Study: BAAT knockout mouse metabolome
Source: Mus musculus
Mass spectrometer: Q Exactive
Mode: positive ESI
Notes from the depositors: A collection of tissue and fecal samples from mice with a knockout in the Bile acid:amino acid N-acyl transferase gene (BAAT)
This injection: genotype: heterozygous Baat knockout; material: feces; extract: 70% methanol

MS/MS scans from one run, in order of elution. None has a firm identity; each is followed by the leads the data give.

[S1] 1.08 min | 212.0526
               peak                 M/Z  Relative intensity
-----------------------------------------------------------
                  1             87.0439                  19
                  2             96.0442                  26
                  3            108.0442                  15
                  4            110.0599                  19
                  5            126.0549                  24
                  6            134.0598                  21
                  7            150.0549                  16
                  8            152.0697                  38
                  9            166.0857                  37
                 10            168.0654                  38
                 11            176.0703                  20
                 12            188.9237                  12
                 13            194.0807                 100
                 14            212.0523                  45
Composition C7H11NNaO5+; not identified further. Another ion of the same compound would help confirm this.

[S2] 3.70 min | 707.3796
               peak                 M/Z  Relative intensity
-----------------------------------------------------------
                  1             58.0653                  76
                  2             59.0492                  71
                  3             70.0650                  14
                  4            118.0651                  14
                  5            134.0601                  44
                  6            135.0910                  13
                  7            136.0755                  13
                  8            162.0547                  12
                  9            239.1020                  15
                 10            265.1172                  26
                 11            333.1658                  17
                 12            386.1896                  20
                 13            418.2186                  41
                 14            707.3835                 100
Small ions: 136.0755 C8H10NO+, 135.0910 C8H11N2+, 118.0651 C8H8N+, 70.0650 C4H8N+, 59.0492 C3H7O+, 58.0653 C3H8N+. Often a marker: 136.0755 (tyrosine immonium), 70.0650 (proline immonium); isomers are possible.

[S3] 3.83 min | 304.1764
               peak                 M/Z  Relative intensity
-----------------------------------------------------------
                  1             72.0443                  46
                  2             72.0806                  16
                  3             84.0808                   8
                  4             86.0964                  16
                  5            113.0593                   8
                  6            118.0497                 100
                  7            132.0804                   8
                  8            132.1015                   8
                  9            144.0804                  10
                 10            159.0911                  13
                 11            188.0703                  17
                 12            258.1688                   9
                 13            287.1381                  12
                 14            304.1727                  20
Tentative composition C14H26NO6+.
Peak formulas, by exact mass: m/z 304.1727 C14H26NO6+ precursor; m/z 258.1688 C13H24NO4+ (CH2O2 lost); m/z 188.0703 C11H10NO2+; m/z 144.0804 C10H10N+; m/z 132.1015 C6H14NO2+; m/z 132.0804 C9H10N+; m/z 118.0497 C4H8NO3+; m/z 113.0593 C6H9O2+; m/z 86.0964 C5H12N+; m/z 84.0808 C5H10N+; m/z 72.0806 C4H10N+; m/z 72.0443 C3H6NO+
Candidates for C14H25NO6 [M+H]+, with the chance of each: CC(C)(C)OC(=O)CN(CC(=O)O)CC(=O)OC(C)(C)C, p=0.23; none of these, p=0.77

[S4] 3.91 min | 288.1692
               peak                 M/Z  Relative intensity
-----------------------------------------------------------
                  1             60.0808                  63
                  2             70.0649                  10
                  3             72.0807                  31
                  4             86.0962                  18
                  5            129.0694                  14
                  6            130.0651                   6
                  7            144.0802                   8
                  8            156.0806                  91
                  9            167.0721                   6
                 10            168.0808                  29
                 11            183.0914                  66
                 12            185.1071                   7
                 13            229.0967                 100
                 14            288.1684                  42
Tentative composition C16H22N3O2+.
Peak formulas, by exact mass: m/z 288.1684 C16H22N3O2+ precursor; m/z 229.0967 C13H13N2O2+ (C3H9N lost); m/z 185.1071 C12H13N2+; m/z 183.0914 C12H11N2+; m/z 168.0808 C12H10N+; m/z 156.0806 C11H10N+; m/z 144.0802 C10H10N+; m/z 130.0651 C9H8N+; m/z 129.0694 C10H9+; m/z 86.0962 C5H12N+; m/z 72.0807 C4H10N+; m/z 70.0649 C4H8N+; m/z 60.0808 C3H10N+
Candidates for C16H22N3O2 [M]+, with the chance of each: C[N+](C)(C)CC1NC(C(=O)O)Cc2c1[nH]c1ccccc21 (in silico), p=0.20; none of these, p=0.80

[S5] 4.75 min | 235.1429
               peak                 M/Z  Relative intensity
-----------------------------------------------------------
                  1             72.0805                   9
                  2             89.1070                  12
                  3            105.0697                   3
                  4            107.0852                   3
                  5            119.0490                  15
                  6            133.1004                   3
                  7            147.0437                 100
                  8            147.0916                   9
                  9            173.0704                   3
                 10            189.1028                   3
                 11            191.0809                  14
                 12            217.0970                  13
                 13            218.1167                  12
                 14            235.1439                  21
[M+H]+ of C13H18N2O2, probably Coumaroyl putrescin, NCCCCNC(=O)C=Cc1ccc(O)cc1. Class: Cinnamic acids and derivatives.
Peak formulas, by exact mass: m/z 235.1439 C13H19N2O2+ precursor; m/z 218.1167 C13H16NO2+ (NH3 lost); m/z 191.0809 C10H11N2O2+ (C3H8 lost); m/z 147.0916 C9H11N2+ (C4H8O2 lost); m/z 147.0437 C9H7O2+ coumaroyl acylium; m/z 119.0490 C8H7O+ (*C=Cc1ccc(O)cc1); m/z 89.1070 C4H13N2+ (*NCCCCN); m/z 72.0805 C4H10N+ (*CCCCN)
Candidates for C13H18N2O2 [M+H]+, with the chance of each: Coumaroyl putrescin, NCCCCNC(=O)C=Cc1ccc(O)cc1, p=0.86; none of these, p=0.14

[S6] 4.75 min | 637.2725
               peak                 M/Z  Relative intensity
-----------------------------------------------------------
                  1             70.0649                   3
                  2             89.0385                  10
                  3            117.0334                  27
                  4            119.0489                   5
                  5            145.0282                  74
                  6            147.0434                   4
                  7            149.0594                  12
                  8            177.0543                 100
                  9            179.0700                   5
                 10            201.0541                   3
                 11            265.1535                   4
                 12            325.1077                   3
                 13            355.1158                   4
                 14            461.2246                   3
C34H41N2O10+; most likely C34H40N2O10 as [M+H]+. No structure assigned.
Peak formulas, by exact mass: m/z 179.0700 C10H11O3+; m/z 177.0543 C10H9O3+; m/z 149.0594 C9H9O2+; m/z 145.0282 C9H5O2+; m/z 119.0489 C8H7O+; m/z 117.0334 C8H5O+; m/z 89.0385 C7H5+

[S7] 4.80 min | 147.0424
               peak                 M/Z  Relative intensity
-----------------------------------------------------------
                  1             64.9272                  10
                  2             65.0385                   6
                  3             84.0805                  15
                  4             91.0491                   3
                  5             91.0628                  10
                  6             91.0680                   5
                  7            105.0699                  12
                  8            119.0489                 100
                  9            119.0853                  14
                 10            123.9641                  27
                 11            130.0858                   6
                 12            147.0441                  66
Small ions: 84.0805 C5H10N+, 65.0385 C5H5+. Often a marker: 84.0805 (lysine or pipecolate immonium); isomers are possible.

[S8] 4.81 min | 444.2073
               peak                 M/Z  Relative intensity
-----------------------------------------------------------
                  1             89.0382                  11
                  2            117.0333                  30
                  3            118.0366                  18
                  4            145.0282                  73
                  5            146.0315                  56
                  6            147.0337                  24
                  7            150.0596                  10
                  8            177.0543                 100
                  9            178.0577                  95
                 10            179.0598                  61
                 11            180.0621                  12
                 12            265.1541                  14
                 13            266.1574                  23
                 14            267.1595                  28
Small ions: 89.0382 C7H5+.

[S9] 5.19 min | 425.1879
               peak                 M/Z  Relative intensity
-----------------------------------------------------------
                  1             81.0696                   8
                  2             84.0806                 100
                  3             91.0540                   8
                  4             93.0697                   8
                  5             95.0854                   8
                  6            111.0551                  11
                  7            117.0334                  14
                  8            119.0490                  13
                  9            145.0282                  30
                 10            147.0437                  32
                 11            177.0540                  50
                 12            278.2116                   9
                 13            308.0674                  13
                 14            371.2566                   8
Small ions: 111.0551 C5H7N2O+, 95.0854 C7H11+, 93.0697 C7H9+, 91.0540 C7H7+, 84.0806 C5H10N+, 81.0696 C6H9+. Often a marker: 84.0806 (lysine or pipecolate immonium); isomers are possible. Tentative formulas, best first: C24H29N2O3S+ 0.26.

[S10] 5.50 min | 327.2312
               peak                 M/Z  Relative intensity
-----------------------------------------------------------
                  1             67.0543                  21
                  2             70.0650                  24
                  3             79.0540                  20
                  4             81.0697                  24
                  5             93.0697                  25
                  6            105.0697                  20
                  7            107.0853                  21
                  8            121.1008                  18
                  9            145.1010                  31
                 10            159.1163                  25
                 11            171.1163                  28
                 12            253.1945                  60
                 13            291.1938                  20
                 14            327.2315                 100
Small ions: 171.1163 C13H15+, 159.1163 C12H15+, 145.1010 C11H13+, 121.1008 C9H13+, 107.0853 C8H11+, 105.0697 C8H9+, 93.0697 C7H9+, 81.0697 C6H9+, 79.0540 C6H7+, 70.0650 C4H8N+, 67.0543 C5H7+. Often a marker: 70.0650 (proline immonium); isomers are possible.

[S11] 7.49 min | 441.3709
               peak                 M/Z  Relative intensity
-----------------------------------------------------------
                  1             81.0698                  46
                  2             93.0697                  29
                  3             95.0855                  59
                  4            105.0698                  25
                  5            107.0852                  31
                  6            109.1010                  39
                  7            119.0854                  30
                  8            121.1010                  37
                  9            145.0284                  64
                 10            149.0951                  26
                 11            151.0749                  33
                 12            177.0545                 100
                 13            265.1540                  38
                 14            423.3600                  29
C30H49O2+; most likely C30H48O2 as [M+H]+. No structure assigned. Class: Prenol lipids.
Peak formulas, by exact mass: m/z 423.3600 C30H47O+ (H2O lost); m/z 151.0749 C9H11O2+; m/z 149.0951 C10H13O+; m/z 145.0284 C9H5O2+; m/z 121.1010 C9H13+; m/z 119.0854 C9H11+; m/z 109.1010 C8H13+; m/z 107.0852 C8H11+; m/z 105.0698 C8H9+; m/z 95.0855 C7H11+; m/z 93.0697 C7H9+; m/z 81.0698 C6H9+
Candidates for C30H48O2 [M+H]+, with the chance of each: allobetulone, CC1(C)CCC23CCC4(C)C(CCC5C6(C)CCC(=O)C(C)(C)C6CCC54C)C2C1OC3, p=0.08; Canophyllal, CC1C(=O)CCC2C1(C)CCC1C2(C)CCC2(C)C3CC(C)(C)CCC3(C=O)CCC12C, p=0.06; none of these, p=0.86

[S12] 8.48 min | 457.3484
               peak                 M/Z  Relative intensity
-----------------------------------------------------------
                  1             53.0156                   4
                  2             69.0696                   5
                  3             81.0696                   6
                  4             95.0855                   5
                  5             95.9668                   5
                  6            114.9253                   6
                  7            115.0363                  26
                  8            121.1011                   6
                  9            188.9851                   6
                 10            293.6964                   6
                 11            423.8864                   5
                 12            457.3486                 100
Small ions: 121.1011 C9H13+, 95.0855 C7H11+, 81.0696 C6H9+, 69.0696 C5H9+.
